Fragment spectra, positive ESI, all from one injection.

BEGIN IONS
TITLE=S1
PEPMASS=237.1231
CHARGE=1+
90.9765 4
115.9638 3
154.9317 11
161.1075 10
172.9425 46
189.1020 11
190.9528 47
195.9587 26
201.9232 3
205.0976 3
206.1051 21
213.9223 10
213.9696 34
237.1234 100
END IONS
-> Composition C12H17N2O3+; not identified further. This scan alone may not settle the call. Some main peaks are unassigned, so the spectrum may be mixed. Retention 0.5 min.

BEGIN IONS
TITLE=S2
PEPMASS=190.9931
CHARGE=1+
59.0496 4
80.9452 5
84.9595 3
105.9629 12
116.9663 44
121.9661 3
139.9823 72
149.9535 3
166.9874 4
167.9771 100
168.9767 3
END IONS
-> Reads as inorganic or metal-containing ion. Confidence 0.80. Retention 0.7 min.

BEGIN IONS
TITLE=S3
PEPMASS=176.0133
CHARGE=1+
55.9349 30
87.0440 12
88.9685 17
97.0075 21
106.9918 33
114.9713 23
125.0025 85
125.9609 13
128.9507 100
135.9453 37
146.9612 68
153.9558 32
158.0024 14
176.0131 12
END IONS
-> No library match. No confident formula. Neutral losses: H2O to 158.0024. Retention 0.9 min.

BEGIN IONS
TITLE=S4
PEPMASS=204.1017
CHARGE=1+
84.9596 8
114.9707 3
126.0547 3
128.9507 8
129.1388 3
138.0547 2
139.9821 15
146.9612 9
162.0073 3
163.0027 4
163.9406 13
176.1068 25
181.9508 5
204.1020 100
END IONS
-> Tentative composition C12H14NO2+. Retention 0.8 min.

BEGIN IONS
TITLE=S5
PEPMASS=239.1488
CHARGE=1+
57.0704 10 C4H9+
71.0857 11 C5H11+
84.9597 13
89.0598 100 C4H9O2+
104.8956 6
105.0336 9 C7H5O+
130.1153 8
133.0858 31 C6H13O3+
148.1834 6
151.0968 8 C6H15O4+
163.0756 8
195.1234 15 C8H19O5+
200.9195 8
234.9610 9
END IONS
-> [M+H]+ of C10H22O6; best candidate, uncertain: pentaethylene glycol, OCCOCCOCCOCCOCCO. Confidence 0.52. Retention 1.0 min.
Ranked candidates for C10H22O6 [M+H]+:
- pentaethylene glycol, OCCOCCOCCOCCOCCO, p=0.52
- not listed, p=0.48

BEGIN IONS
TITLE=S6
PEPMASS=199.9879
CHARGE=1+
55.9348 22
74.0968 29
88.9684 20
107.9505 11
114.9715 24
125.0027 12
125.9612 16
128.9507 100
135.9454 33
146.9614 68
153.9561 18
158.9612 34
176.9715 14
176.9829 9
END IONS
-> Reads as inorganic or metal-containing ion. Confidence 0.80. Retention 1.1 min.

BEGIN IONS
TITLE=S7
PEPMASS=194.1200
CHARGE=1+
58.0656 15 C3H8N+
89.0597 9
107.0494 2 C7H7O+
133.0863 2
135.0440 54 C8H7O2+
136.0477 2
170.9730 2
194.1175 100 C11H16NO2+ precursor
END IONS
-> C11H16NO2+; most likely C11H15NO2 as [M+H]+. No structure assigned. Confidence 0.84. Retention 0.6 min.
Ranked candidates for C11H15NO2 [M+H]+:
- Butyl 4-aminobenzoate, CCCCOC(=O)c1ccc(N)cc1, p=0.20
- pentyl pyridine-4-carboxylate, CCCCCOC(=O)c1ccncc1, p=0.04
- not listed, p=0.76

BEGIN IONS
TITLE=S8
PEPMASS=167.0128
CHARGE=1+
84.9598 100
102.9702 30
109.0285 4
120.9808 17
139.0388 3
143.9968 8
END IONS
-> Reads as inorganic or metal-containing ion. Confidence 0.80. Retention 1.1 min.

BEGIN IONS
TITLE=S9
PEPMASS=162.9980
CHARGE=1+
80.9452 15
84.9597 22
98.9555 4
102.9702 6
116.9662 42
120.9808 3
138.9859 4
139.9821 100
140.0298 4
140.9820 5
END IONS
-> Reads as inorganic or metal-containing ion. This scan alone may not settle the call. Confidence 0.78. Retention 0.8 min.

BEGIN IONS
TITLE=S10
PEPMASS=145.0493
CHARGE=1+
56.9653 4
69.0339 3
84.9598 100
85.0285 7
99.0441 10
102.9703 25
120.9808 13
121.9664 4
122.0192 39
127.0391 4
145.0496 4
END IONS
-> Tentative composition C6H9O4+. Some main peaks are unassigned, so the spectrum may be mixed. Retention 1.1 min.

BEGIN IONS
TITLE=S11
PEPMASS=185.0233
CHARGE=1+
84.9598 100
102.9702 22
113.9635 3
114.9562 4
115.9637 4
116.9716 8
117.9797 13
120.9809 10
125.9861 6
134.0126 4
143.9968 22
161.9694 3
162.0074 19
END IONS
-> Reads as calcium adduct ion (CaC5H9N2O3+). Confidence 0.93. Retention 0.8 min.

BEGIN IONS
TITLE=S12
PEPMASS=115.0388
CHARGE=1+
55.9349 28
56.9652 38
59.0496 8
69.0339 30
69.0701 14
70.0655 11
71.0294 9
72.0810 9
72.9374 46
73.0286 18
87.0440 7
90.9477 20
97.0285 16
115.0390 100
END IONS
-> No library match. No confident formula. Neutral losses: H2O to 97.0285, CO to 87.0440, C2H2O to 73.0286, CH2O2 to 69.0339. Retention 1.1 min.

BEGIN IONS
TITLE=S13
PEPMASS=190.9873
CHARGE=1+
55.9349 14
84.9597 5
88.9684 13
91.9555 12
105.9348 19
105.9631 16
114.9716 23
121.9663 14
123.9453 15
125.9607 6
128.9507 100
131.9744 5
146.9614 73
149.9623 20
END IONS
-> Reads as inorganic or metal-containing ion. Confidence 0.80. Retention 0.4 min.

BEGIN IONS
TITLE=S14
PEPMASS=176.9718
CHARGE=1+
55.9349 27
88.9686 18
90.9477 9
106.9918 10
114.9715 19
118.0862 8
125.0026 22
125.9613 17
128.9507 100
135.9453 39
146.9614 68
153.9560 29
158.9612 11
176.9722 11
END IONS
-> Reads as inorganic or metal-containing ion. Confidence 0.80. Retention 1.1 min.

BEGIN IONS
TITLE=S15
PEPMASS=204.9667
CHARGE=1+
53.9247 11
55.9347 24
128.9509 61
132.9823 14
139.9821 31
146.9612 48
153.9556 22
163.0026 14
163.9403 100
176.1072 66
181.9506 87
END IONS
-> Reads as inorganic or metal-containing ion. Confidence 0.65. Retention 0.8 min.

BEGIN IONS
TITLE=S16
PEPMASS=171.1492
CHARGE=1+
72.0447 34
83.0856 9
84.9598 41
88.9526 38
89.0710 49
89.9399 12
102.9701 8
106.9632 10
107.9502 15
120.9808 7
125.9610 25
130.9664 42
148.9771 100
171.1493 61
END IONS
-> Tentative composition C9H19N2O+. Some main peaks are unassigned, so the spectrum may be mixed. Retention 1.1 min.

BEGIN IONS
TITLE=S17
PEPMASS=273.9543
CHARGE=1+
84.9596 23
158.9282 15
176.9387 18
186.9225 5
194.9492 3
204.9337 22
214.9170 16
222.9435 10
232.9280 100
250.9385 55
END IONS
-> Reads as inorganic or metal-containing ion. Confidence 0.80. Retention 0.8 min.

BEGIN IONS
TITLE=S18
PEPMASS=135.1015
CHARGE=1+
55.9349 9
56.9653 5
59.0496 6 C3H7O+
72.9371 6
73.0286 9 C3H5O2+
73.0650 100 C4H9O+ (*CCOCC)
84.9597 19
89.0597 17 C4H9O2+
91.0541 22
93.0700 4
102.9692 4
107.0489 8
107.0856 7
120.9804 5
END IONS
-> [M+H]+ of C6H14O3, probably 2-(2-Ethoxyethoxy)ethanol, CCOCCOCCO. Likely class: Organooxygen compounds. This scan alone may not settle the call. Confidence 0.76. Retention 0.7 min.
Ranked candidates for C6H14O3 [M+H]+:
- 2-(2-Ethoxyethoxy)ethanol, CCOCCOCCO, p=0.76
- not listed, p=0.24

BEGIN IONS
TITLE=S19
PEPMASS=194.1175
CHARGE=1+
58.0656 17 C3H8N+
89.0597 4
107.0490 2 C7H7O+
135.0441 53 C8H7O2+
136.0475 2
194.1176 100 C11H16NO2+ precursor
END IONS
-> [M]+ of C11H16NO2; best candidate, uncertain: (4-carboxyphenyl)methyl-trimethylazanium, C[N+](C)(C)Cc1ccc(C(=O)O)cc1. Confidence 0.58. Retention 1.1 min.
Ranked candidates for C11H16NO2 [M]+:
- (4-carboxyphenyl)methyl-trimethylazanium, C[N+](C)(C)Cc1ccc(C(=O)O)cc1, p=0.58
- (3-carboxyphenyl)methyl-trimethylazanium, C[N+](C)(C)Cc1cccc(C(=O)O)c1, p=0.06
- not listed, p=0.36

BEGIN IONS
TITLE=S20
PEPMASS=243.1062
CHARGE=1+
124.0481 15 C3H7N3NaO+
139.0479 41 C4H8N2NaO2+
168.0738 5 C5H11N3NaO2+
182.0537 100 C5H9N3NaO3+
220.9058 9
243.1062 54 C7H16N4NaO4+ precursor
END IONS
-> C7H16N4NaO4+; most likely C7H16N4O4 as [M+Na]+. No structure assigned. Confidence 0.83. Retention 0.4 min.
Ranked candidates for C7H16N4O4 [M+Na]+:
- COCNC(=O)NCNC(=O)NCOC, p=0.30
- CON(C)C(=O)NCNC(=O)N(C)OC (in silico), p=0.09
- not listed, p=0.61

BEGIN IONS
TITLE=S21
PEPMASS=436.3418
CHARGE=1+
71.0859 10 C5H11+
146.8594 6
149.0233 100 C8H5O3+
167.0339 13 C8H7O4+
196.9373 6
END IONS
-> C26H46NO4+; most likely C26H42O4 as [M+NH4]+. No structure assigned. Likely class: Benzene and substituted derivatives. Confidence 0.93. Retention 0.6 min.
Ranked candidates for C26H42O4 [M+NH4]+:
- Dinonyl phthalate, CCCCCCCCCOC(=O)c1ccccc1C(=O)OCCCCCCCCC, p=0.11
- Octyl decyl phthalate, CCCCCCCCCCOC(=O)c1ccccc1C(=O)OCCCCCCCC, p=0.05
- 1-O-heptyl 2-O-undecyl benzene-1,2-dicarboxylate, CCCCCCCCCCCOC(=O)c1ccccc1C(=O)OCCCCCCC, p=0.04
- bis(2-ethylheptyl) benzene-1,2-dicarboxylate, CCCCCC(CC)COC(=O)c1ccccc1C(=O)OCC(CC)CCCCC, p=0.03
- not listed, p=0.77

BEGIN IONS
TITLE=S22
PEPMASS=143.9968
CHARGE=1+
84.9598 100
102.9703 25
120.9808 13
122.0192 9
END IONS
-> Reads as inorganic or metal-containing ion. Confidence 0.80. Retention 1.1 min.

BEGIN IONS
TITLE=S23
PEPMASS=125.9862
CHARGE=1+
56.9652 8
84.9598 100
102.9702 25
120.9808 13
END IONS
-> Reads as calcium adduct ion (CaC3H4NO2+). Confidence 0.65. Retention 1.0 min.

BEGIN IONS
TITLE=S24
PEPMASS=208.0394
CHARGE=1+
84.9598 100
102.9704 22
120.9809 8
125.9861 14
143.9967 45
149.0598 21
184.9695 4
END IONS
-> Reads as calcium adduct ion (CaC7H10N3O2+). Confidence 0.80. Retention 0.6 min.

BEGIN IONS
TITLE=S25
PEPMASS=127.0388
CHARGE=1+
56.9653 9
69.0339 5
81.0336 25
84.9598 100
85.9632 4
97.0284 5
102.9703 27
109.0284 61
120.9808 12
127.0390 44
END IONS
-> Composition C6H7O3+; not identified further. Some main peaks are unassigned, so the spectrum may be mixed. Retention 1.1 min.

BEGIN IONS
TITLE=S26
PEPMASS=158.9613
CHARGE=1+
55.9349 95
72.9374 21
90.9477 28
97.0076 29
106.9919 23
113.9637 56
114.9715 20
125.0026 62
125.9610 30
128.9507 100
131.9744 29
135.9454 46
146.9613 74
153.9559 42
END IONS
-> Reads as inorganic or metal-containing ion. Confidence 0.80. Retention 1.1 min.

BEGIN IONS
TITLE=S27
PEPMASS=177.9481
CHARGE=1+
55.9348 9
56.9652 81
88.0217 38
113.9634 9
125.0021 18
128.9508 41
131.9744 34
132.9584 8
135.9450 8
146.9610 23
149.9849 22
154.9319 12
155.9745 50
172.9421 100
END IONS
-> Reads as inorganic or metal-containing ion. Confidence 0.80. Retention 0.4 min.

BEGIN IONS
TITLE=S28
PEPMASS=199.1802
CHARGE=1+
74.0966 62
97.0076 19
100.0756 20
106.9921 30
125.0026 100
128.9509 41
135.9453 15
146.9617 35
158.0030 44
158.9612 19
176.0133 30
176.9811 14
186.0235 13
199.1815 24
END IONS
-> Tentative composition C11H23N2O+. The call may need more than this one scan. Some main peaks are unassigned, so the spectrum may be mixed. Retention 0.4 min.

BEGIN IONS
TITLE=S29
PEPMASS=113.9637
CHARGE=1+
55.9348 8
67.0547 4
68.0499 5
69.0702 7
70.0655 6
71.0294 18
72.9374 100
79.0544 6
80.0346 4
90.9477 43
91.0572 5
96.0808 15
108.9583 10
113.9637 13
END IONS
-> Reads as iron adduct ion (FeC2H4NO+). Confidence 0.97. Retention 1.1 min.

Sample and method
Acquired on: Q Exactive
Preparation in this study: Stool (about 30 mg) extracted; C18 reversed-phase LC-MS/MS, positive mode, Q Exactive; 5 µL injection.
Material: standard mix
Run type: standard
Method: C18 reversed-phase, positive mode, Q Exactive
Study: SEED - Hyperbaric
Repository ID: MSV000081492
